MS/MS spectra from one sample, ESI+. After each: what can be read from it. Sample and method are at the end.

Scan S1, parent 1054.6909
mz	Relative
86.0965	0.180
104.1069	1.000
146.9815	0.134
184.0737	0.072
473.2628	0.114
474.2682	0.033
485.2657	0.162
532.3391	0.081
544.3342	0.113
Fragments with one fitting formula: 104.1069 C5H14NO+, 86.0965 C5H12N+. Often a marker: 104.1069 (choline); isomers are possible. tR 7.7 min.

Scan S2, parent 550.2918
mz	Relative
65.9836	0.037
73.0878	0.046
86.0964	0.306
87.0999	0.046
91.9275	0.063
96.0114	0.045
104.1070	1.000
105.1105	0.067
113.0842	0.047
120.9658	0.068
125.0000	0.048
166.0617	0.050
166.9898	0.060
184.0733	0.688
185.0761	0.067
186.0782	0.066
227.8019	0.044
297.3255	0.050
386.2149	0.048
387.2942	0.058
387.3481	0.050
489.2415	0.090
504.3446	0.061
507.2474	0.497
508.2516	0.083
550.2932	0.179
Fragments with one fitting formula: 104.1070 C5H14NO+, 86.0964 C5H12N+. Often a marker: 104.1070 (choline); isomers are possible. tR 7.7 min.

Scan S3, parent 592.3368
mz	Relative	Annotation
86.0965	0.188	C5H12N+
104.1070	1.000	C5H14NO+
105.1105	0.038
146.9818	0.156	C2H5NaO4P+
184.0733	0.037
533.2637	0.317	C27H43NaO7P+
534.2669	0.063
592.3337	0.042	C30H52NNaO7P+ precursor
A weak lead: LPC 22:5, C30H52NO7P, [M+Na]+. tR 7.7 min.

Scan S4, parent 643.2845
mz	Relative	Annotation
67.0546	0.076	C5H7+
69.0704	0.059	C5H9+
79.0544	0.070	C6H7+
81.0701	0.098	C6H9+
91.0542	0.072	C7H7+
91.9288	0.057
93.0702	0.078	C7H9+
95.0855	0.095	C7H11+
104.1072	0.236
105.0696	0.096	C8H9+
119.0855	0.070	C9H11+
120.9660	0.060
129.0548	0.088	C6H9O3+
154.1989	0.065
157.1020	0.063	C12H13+
176.9922	0.229	C3H7NaO5P+
195.0042	0.068
203.0532	0.195	C6H12NaO6+
265.0081	0.431	C6H11NaO8P+
283.0186	1.000	C6H13NaO9P+
341.6746	0.073
401.2668	0.130
463.2217	0.985	C23H37NaO6P+
467.8223	0.058
467.8802	0.060
481.2347	0.089	C25H38O7P+
577.7830	0.083
643.2862	0.853	C29H49NaO12P+ precursor
Likely the lipid LPI 20:4 (C29H49O12P, [M+Na]+). tR 7.6 min.

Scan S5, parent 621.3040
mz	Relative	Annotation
67.0545	0.450	C5H7+
69.0702	0.150	C5H9+
79.0544	0.295	C6H7+
81.0700	0.419	C6H9+
91.0542	0.499	C7H7+
93.0698	0.448	C7H9+
95.0855	0.438	C7H11+
98.9841	0.658	H4O4P+
105.0698	0.404	C8H9+
107.0855	0.299	C8H11+
109.1012	0.149	C8H13+
117.0698	0.178	C9H9+
119.0855	0.473	C9H11+
121.1011	0.258	C9H13+
129.0546	0.243	C6H9O3+
131.0854	0.292	C10H11+
133.1010	0.378	C10H13+
135.1168	0.155	C10H15+
145.1011	0.163	C11H13+
147.1167	0.192	C11H15+
155.0104	0.673	C3H8O5P+
171.1166	0.219	C13H15+
189.1637	0.148	C14H21+
203.1795	0.299	C15H23+
269.2261	0.409	C20H29+
287.2365	0.393	C20H31O+
361.2739	1.000	C23H37O3+
362.2770	0.142
A weak lead: LPI 20:4, C29H49O12P, [M+H]+. tR 7.6 min.

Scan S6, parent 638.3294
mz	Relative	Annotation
67.0546	0.231	C5H7+
69.0703	0.075	C5H9+
79.0544	0.201	C6H7+
81.0699	0.262	C6H9+
91.0540	0.302	C7H7+
93.0698	0.254	C7H9+
95.0854	0.312	C7H11+
98.9841	0.303	H4O4P+
104.1068	0.271
105.0697	0.232	C8H9+
107.0854	0.189	C8H11+
109.1013	0.075	C8H13+
119.0856	0.219	C9H11+
121.1011	0.176	C9H13+
129.0547	0.082	C6H9O3+
131.0854	0.084	C10H11+
133.1013	0.211	C10H13+
145.1008	0.076	C11H13+
147.1163	0.087	C11H15+
155.0104	0.523	C3H8O5P+
184.0735	0.269	C5H15NO4P+
185.1327	0.167	C14H17+
189.1639	0.172	C14H21+
203.1794	0.281	C15H23+
269.2265	0.325	C20H29+
287.2364	0.271	C20H31O+
361.2744	1.000	C23H37O3+
362.2758	0.150
Tentative composition C29H53NO12P+. Another ion of the same compound would help confirm this. tR 7.7 min.

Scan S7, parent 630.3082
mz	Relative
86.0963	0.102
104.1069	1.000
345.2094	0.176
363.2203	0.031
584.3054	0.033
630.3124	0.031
Fragments with one fitting formula: 104.1069 C5H14NO+, 86.0963 C5H12N+. Often a marker: 104.1069 (choline); isomers are possible. tR 7.6 min.

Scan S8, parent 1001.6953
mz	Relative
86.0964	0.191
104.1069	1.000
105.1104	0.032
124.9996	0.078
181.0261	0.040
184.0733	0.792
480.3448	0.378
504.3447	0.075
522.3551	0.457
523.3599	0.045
Fragments with one fitting formula: 104.1069 C5H14NO+, 86.0964 C5H12N+. Often a marker: 104.1069 (choline); isomers are possible. tR 7.7 min.

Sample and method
Sample origin: Homo sapiens
MS platform: Q Exactive
Method: C18 Polar column, Q Exactive, LC-MS/MS
Extract: 80% ethanol
Material: serum (NIST SRM 1950)
Dose: dilution factor 1
Dataset: NIST 1950 Serum SRM serial dilution analyzed with Feature Based Molecular Networking
Tags: Benchmark
